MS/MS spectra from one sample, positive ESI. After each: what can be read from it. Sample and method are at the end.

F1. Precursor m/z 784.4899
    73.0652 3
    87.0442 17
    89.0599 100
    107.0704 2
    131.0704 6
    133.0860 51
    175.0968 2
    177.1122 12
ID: Likely HO-PEG17-OH, OCCOCCOCCOCCOCCOCCOCCOCCOCCOCCOCCOCCOCCOCCOCCOCCOCCO (C34H70O18, [M+NH4]+). Retention 3.0 min.
Fragment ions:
87.0442 C4H7O2+
89.0599 C4H9O2+ from *CCOCCO
131.0704 C6H11O3+
133.0860 C6H13O3+ from *CCOCCOCCO
177.1122 C8H17O4+ from *CCOCCOCCOCCO
Structure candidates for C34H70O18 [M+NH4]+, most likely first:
HO-PEG17-OH, OCCOCCOCCOCCOCCOCCOCCOCCOCCOCCOCCOCCOCCOCCOCCOCCOCCO (0.87)
not listed (0.13)

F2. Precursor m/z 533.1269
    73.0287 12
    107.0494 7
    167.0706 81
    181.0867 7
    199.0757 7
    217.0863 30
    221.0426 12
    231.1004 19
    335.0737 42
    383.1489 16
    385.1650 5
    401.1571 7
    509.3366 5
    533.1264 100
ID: Best ion formula, uncertain: C23H26NaO13+. A better scan would help confirm this. Retention 2.7 min.
Fragment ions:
73.0287 C3H5O2+
107.0494 C7H7O+
167.0706 C9H11O3+
181.0867 C10H13O3+
199.0757 C13H11O2+
217.0863 C13H13O3+
221.0426 C9H10NaO5+
231.1004 C12H16NaO3+
335.0737 C14H16NaO8+
401.1571 C20H26NaO7+
533.1264 C23H26NaO13+ precursor

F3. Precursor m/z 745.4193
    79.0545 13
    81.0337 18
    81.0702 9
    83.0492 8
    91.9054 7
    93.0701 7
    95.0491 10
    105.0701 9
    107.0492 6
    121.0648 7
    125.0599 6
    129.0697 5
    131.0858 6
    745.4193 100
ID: Likely HO-PEG16-OH, OCCOCCOCCOCCOCCOCCOCCOCCOCCOCCOCCOCCOCCOCCOCCOCCO (C32H66O17, [M+Na]+). This ion alone may not settle the call. Retention 2.9 min.
Fragment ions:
79.0545 C6H7+
81.0337 C5H5O+
81.0702 C6H9+
83.0492 C5H7O+
93.0701 C7H9+
95.0491 C6H7O+
105.0701 C8H9+
107.0492 C7H7O+
121.0648 C8H9O+
125.0599 C7H9O2+
129.0697 C10H9+
131.0858 C10H11+
745.4193 C32H66NaO17+ precursor

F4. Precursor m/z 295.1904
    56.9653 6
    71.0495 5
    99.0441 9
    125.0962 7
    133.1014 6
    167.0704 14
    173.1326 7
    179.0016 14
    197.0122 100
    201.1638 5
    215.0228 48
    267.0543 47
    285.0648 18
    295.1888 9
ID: C17H27O4+; most likely C17H26O4 as [M+H]+. No structure assigned. Some main peaks are unassigned, so the spectrum may be mixed. Retention 3.0 min.

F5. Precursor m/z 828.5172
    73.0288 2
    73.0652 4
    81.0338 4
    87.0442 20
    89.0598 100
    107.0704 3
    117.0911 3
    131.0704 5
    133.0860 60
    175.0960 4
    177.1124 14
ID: Likely OCCOCCOCCOCCOCCOCCOCCOCCOCCOCCOCCOCCOCCOCCOCCOCCOCCOCCO (C36H74O19, [M+NH4]+). Class: Organooxygen compounds. Retention 3.0 min.
Fragment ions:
87.0442 C4H7O2+
89.0598 C4H9O2+ from *CCOCCO
131.0704 C6H11O3+
133.0860 C6H13O3+ from *CCOCCOCCO
177.1124 C8H17O4+ from *CCOCCOCCOCCO
Structure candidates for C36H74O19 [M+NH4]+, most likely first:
OCCOCCOCCOCCOCCOCCOCCOCCOCCOCCOCCOCCOCCOCCOCCOCCOCCOCCO (0.70)
not listed (0.30)

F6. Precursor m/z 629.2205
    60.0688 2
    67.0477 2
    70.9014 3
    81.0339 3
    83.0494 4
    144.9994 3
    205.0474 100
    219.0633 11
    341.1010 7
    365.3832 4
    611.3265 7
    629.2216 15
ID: C30H38NaO13+; most likely C30H38O13 as [M+Na]+. No structure assigned. Retention 2.7 min.
Fragment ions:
205.0474 C9H10NaO4+
219.0633 C10H12NaO4+
629.2216 C30H38NaO13+ precursor

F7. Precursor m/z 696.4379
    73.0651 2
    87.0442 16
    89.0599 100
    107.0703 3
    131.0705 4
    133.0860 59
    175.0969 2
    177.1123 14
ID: Likely HO-PEG15-OH, OCCOCCOCCOCCOCCOCCOCCOCCOCCOCCOCCOCCOCCOCCOCCO (C30H62O16, [M+NH4]+). Retention 2.9 min.
Fragment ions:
87.0442 C4H7O2+
89.0599 C4H9O2+ from *CCOCCO
133.0860 C6H13O3+ from *CCOCCOCCO
177.1123 C8H17O4+ from *CCOCCOCCOCCO
Structure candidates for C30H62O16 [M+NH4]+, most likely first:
HO-PEG15-OH, OCCOCCOCCOCCOCCOCCOCCOCCOCCOCCOCCOCCOCCOCCOCCO (0.89)
not listed (0.11)

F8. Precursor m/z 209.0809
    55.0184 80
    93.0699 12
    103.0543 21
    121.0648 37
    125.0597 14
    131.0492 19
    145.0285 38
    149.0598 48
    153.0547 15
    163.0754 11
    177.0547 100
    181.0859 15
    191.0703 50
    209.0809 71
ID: Likely Sinapaldehyde, COc1cc(C=CC=O)cc(OC)c1O (C11H12O4, [M+H]+). Retention 2.9 min.
Fragment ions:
55.0184 C3H3O+
93.0699 C7H9+
103.0543 C8H7+
121.0648 C8H9O+
125.0597 C7H9O2+
131.0492 C9H7O+
145.0285 C9H5O2+
149.0598 C9H9O2+
153.0547 C8H9O3+ from *c1cc(OC)c(O)c(OC)c1
163.0754 C10H11O2+
177.0547 C10H9O3+ feruloyl acylium
181.0859 C10H13O3+
191.0703 C11H11O3+
209.0809 C11H13O4+ precursor
Structure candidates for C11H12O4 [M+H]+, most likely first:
Sinapaldehyde, COc1cc(C=CC=O)cc(OC)c1O (0.85)
not listed (0.15)

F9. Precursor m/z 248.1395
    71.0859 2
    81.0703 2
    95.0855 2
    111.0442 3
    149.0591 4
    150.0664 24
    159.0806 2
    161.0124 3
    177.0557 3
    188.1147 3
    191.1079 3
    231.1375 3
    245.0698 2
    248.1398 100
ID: [M+H]+ of C13H17N3O2; probably 3,N4-4-Oxo-(2E)-nonenal-cytosine, CCCCCC(=O)Cc1cnc2cc[nH]c(=O)n12 or a near isomer. A better scan would help confirm this. Retention 2.9 min.
Fragment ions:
71.0859 C5H11+
81.0703 C6H9+
95.0855 C7H11+
111.0442 C6H7O2+
149.0591 C9H9O2+
150.0664 C7H8N3O+
159.0806 C11H11O+
231.1375 C13H17N3O+•
248.1398 C13H18N3O2+ precursor
Structure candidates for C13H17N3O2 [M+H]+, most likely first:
3,N4-4-Oxo-(2E)-nonenal-cytosine, CCCCCC(=O)Cc1cnc2cc[nH]c(=O)n12 (0.43)
2-ethyl-N-(2-oxo-1,3-dihydrobenzimidazol-5-yl)butanamide, CCC(CC)C(=O)Nc1ccc2[nH]c(=O)[nH]c2c1 (0.08)
N-(2-oxo-1,3-dihydrobenzimidazol-5-yl)hexanamide, CCCCCC(=O)Nc1ccc2[nH]c(=O)[nH]c2c1 (0.06)
not listed (0.43)

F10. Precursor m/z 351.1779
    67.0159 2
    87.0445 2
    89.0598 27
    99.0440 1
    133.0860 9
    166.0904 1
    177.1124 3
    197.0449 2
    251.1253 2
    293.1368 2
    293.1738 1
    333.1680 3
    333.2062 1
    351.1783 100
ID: C17H28NaO6+; most likely C17H28O6 as [M+Na]+. No structure assigned. Retention 2.9 min.
Fragment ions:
67.0159 C2H4NaO+
87.0445 C4H7O2+
89.0598 C4H9O2+
99.0440 C5H7O2+
133.0860 C6H13O3+
177.1124 C8H17O4+
197.0449 C9H9O5+
251.1253 C12H20NaO4+
293.1368 C14H22NaO5+
333.1680 C17H26NaO5+
351.1783 C17H28NaO6+ precursor

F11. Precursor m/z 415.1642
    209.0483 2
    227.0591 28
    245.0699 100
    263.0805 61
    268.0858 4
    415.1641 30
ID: No confident match or formula. Retention 2.9 min.

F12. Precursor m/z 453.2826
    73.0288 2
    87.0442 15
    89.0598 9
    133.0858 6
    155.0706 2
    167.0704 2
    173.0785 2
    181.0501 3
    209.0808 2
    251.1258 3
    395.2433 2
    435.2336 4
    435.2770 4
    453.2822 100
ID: Best ion formula, uncertain: C23H42NaO7+. The call may need more than this one scan. Retention 3.0 min.
Fragment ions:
73.0288 C3H5O2+
87.0442 C4H7O2+
89.0598 C4H9O2+
133.0858 C6H13O3+
155.0706 C8H11O3+
167.0704 C9H11O3+
173.0785 C6H14NaO4+
181.0501 C9H9O4+
209.0808 C11H13O4+
251.1258 C12H20NaO4+
453.2822 C23H42NaO7+ precursor

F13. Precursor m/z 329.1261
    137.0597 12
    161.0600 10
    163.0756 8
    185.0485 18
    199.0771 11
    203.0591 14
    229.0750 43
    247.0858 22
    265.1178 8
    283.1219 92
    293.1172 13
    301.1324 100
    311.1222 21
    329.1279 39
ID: Reads as metal adduct ion. Retention 2.8 min.

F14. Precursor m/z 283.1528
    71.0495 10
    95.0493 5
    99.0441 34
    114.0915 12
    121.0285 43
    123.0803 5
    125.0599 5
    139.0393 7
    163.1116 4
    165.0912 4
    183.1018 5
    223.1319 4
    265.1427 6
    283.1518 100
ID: Neutral losses: H2O to 265.1427. By mass alone: 165.0912 C10H13O2+, 163.1116 C11H15O+, 139.0393 C7H7O3+, 125.0599 C7H9O2+, 123.0803 C8H11O+, 114.0915 C6H12NO+, 99.0441 C5H7O2+, 95.0493 C6H7O+, 71.0495 C4H7O+. Retention 2.9 min.

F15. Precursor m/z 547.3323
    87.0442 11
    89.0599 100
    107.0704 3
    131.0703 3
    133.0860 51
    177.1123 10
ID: Tentatively dodecaethylene glycol, OCCOCCOCCOCCOCCOCCOCCOCCOCCOCCOCCOCCO (C24H50O13, [M+H]+). Retention 2.7 min.
Fragment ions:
87.0442 C4H7O2+
89.0599 C4H9O2+
133.0860 C6H13O3+
177.1123 C8H17O4+
Structure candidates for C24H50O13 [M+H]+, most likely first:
dodecaethylene glycol, OCCOCCOCCOCCOCCOCCOCCOCCOCCOCCOCCOCCO (0.60)
not listed (0.40)

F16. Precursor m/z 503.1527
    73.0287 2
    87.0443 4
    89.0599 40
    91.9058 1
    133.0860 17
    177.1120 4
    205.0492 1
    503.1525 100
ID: Best ion formula, uncertain: C23H28NaO11+. This ion alone may not settle the call. Retention 2.8 min.
Fragment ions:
73.0287 C3H5O2+
87.0443 C4H7O2+
89.0599 C4H9O2+
133.0860 C6H13O3+
177.1120 C8H17O4+
503.1525 C23H28NaO11+ precursor

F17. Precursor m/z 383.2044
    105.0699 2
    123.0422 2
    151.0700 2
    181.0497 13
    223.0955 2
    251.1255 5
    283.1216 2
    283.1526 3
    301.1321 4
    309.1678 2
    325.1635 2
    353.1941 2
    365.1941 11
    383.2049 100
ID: C18H32NaO7+; most likely C18H32O7 as [M+Na]+. No structure assigned. Retention 2.8 min.
Fragment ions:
105.0699 C8H9+
123.0422 C5H8NaO2+
181.0497 C9H9O4+
251.1255 C12H20NaO4+
283.1526 C13H24NaO5+
309.1678 C15H26NaO5+
353.1941 C17H30NaO6+
365.1941 C18H30NaO6+
383.2049 C18H32NaO7+ precursor

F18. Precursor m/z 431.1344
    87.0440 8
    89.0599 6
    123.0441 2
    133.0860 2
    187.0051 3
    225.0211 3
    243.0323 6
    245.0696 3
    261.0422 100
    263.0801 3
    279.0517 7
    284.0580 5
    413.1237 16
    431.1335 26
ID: Neutral losses: H2O to 413.1237. By mass alone: 89.0599 C4H9O2+, 87.0440 C4H7O2+. Retention 2.9 min.

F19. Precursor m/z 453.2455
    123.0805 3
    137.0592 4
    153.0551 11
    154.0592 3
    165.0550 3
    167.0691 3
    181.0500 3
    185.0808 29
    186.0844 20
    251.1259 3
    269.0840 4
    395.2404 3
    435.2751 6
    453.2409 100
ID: By mass alone: 153.0551 C8H9O3+, 123.0805 C8H11O+. Retention 2.8 min.

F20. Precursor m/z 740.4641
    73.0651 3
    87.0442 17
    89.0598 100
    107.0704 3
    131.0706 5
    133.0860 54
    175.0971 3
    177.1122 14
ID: Likely HO-PEG16-OH, OCCOCCOCCOCCOCCOCCOCCOCCOCCOCCOCCOCCOCCOCCOCCOCCO (C32H66O17, [M+NH4]+). Class: Organooxygen compounds. Retention 2.9 min.
Fragment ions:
87.0442 C4H7O2+
89.0598 C4H9O2+ from *CCOCCO
131.0706 C6H11O3+
133.0860 C6H13O3+ from *CCOCCOCCO
177.1122 C8H17O4+ from *CCOCCOCCOCCO
Structure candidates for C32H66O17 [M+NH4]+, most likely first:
HO-PEG16-OH, OCCOCCOCCOCCOCCOCCOCCOCCOCCOCCOCCOCCOCCOCCOCCOCCO (0.84)
not listed (0.16)

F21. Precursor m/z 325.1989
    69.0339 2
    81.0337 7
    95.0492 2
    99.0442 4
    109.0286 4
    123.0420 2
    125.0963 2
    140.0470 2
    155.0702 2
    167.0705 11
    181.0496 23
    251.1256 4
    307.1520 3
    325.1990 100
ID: Best ion formula, uncertain: C16H30NaO5+. A better scan would help confirm this. Retention 2.8 min.
Fragment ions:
69.0339 C4H5O+
81.0337 C5H5O+
95.0492 C6H7O+
99.0442 C5H7O2+
109.0286 C6H5O2+
123.0420 C5H8NaO2+
125.0963 C8H13O+
155.0702 C8H11O3+
167.0705 C9H11O3+
251.1256 C12H20NaO4+
325.1990 C16H30NaO5+ precursor

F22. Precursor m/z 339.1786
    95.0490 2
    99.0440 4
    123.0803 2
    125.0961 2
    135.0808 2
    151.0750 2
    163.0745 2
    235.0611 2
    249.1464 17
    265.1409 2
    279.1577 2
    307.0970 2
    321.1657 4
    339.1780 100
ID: Best ion formula, uncertain: C16H28NaO6+. This ion alone may not settle the call. Retention 2.9 min.
Fragment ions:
95.0490 C6H7O+
99.0440 C5H7O2+
123.0803 C8H11O+
125.0961 C8H13O+
135.0808 C9H11O+
151.0750 C9H11O2+
249.1464 C13H22NaO3+
265.1409 C13H22NaO4+
279.1577 C14H24NaO4+
339.1780 C16H28NaO6+ precursor

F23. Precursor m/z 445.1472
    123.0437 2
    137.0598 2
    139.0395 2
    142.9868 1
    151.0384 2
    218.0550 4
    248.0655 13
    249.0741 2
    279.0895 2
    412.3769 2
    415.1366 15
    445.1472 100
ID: [M+Na]+ of C21H26O9; a weak lead is COc1cc(C(O)C(CO)Oc2c(OC)cc(C(=O)CCO)cc2OC)ccc1O or something close to it. Retention 2.7 min.
Fragment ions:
123.0437 C7H7O2+
137.0598 C8H9O2+
139.0395 C7H7O3+
151.0384 C8H7O3+
218.0550 C10H11NaO4+•
248.0655 C11H13NaO5+•
249.0741 C11H14NaO5+
415.1366 C20H24NaO8+
445.1472 C21H26NaO9+ precursor
Structure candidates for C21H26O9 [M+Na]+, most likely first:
COc1cc(C(O)C(CO)Oc2c(OC)cc(C(=O)CCO)cc2OC)ccc1O (0.31)
not listed (0.69)

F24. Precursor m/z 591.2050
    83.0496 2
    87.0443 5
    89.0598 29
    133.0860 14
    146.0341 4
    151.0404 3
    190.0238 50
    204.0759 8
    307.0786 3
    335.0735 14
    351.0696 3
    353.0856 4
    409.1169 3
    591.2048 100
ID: C27H36NaO13+; most likely C27H36O13 as [M+Na]+. No structure assigned. A better scan would help confirm this. Retention 2.9 min.
Fragment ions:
83.0496 C5H7O+
87.0443 C4H7O2+
89.0598 C4H9O2+
133.0860 C6H13O3+
190.0238 C8H7NaO4+•
204.0759 C10H13NaO3+•
307.0786 C13H16NaO7+
335.0735 C14H16NaO8+
351.0696 C14H16NaO9+
353.0856 C14H18NaO9+
591.2048 C27H36NaO13+ precursor
Structure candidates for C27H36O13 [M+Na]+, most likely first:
COc1cc(C(=O)OCC2OC(OCC(CO)Oc3ccc(CCCO)cc3OC)C(O)C(O)C2O)ccc1O (0.39)
not listed (0.61)

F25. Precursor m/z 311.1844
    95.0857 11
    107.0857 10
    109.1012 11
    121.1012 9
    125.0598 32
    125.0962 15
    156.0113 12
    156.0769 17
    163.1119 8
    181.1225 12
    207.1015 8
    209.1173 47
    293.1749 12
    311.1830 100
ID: Neutral losses: H2O to 293.1749. By mass alone: 163.1119 C11H15O+, 156.0769 C6H10N3O2+, 125.0962 C8H13O+, 125.0598 C7H9O2+, 121.1012 C9H13+, 109.1012 C8H13+, 107.0857 C8H11+, 95.0857 C7H11+. Retention 3.0 min.

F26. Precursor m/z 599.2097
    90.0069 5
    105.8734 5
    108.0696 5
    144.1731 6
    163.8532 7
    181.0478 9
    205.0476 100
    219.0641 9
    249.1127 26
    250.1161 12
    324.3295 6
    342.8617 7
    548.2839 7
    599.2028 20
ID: Best ion formula, uncertain: C29H36NaO12+. This ion alone may not settle the call. Retention 2.7 min.
Fragment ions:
181.0478 C7H10NaO4+
205.0476 C9H10NaO4+
249.1127 C14H17O4+

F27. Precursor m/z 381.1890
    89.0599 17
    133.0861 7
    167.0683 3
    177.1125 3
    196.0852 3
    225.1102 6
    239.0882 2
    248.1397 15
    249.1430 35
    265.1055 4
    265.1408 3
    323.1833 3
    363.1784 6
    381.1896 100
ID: C18H30NaO7+; most likely C18H30O7 as [M+Na]+. No structure assigned. Retention 2.9 min.

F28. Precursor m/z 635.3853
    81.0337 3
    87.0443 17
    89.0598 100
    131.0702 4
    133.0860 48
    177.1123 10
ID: Likely HO-PEG14-OH, OCCOCCOCCOCCOCCOCCOCCOCCOCCOCCOCCOCCOCCOCCO (C28H58O15, [M+H]+). Retention 2.8 min.
Fragment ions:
87.0443 C4H7O2+
89.0598 C4H9O2+ from *CCOCCO
133.0860 C6H13O3+ from *CCOCCOCCO
177.1123 C8H17O4+ from *CCOCCOCCOCCO
Structure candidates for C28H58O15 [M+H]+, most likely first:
HO-PEG14-OH, OCCOCCOCCOCCOCCOCCOCCOCCOCCOCCOCCOCCOCCOCCO (0.83)
not listed (0.17)

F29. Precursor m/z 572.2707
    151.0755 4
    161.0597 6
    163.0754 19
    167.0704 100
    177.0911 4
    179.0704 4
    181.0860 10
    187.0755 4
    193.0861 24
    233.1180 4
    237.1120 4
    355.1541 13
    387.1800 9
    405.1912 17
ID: [M+NH4]+ of C27H38O12; a weak lead is Ssioriside, COc1cc(CC(CO)C(COC2OCC(O)C(O)C2O)Cc2cc(OC)c(O)c(OC)c2)cc(OC)c1O or something close to it. Retention 2.9 min.
Fragment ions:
151.0755 C9H11O2+
161.0597 C10H9O2+
163.0754 C10H11O2+
167.0704 C9H11O3+
181.0860 C10H13O3+
193.0861 C11H13O3+
233.1180 C14H17O3+
237.1120 C13H17O4+
405.1912 C22H29O7+
Structure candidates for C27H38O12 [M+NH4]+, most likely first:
Ssioriside, COc1cc(CC(CO)C(COC2OCC(O)C(O)C2O)Cc2cc(OC)c(O)c(OC)c2)cc(OC)c1O (0.69)
not listed (0.31)

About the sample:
Species: Homo sapiens
Instrument: Q Exactive
Material: skin swab
Time: day 31
Clinical group: Staphylococcus aureus device infection
Method: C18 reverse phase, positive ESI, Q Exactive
Treatment: bacteriophage therapy with antibiotics
Extract: ethanol-water (1:1)
Title: Bacteriophage
Tags: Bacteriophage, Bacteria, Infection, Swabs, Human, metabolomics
